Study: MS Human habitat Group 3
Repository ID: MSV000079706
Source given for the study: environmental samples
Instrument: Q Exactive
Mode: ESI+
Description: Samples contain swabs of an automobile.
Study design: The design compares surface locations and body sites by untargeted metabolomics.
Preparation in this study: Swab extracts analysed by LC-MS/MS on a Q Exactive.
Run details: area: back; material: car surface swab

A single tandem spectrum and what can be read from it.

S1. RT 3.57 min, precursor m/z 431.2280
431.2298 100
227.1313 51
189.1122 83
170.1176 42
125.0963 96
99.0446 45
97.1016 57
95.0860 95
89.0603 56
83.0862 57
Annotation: Ion formula C21H35O9+; adduct and structure open. A better scan would help confirm this. Estimated probability 0.92.
Peak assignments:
83.0862: C6H11+
89.0603: C4H9O2+
95.0860: C7H11+
97.1016: C7H13+
99.0446: C5H7O2+
125.0963: C8H13O+
189.1122: C9H17O4+
431.2298: C21H35O9+ (precursor)
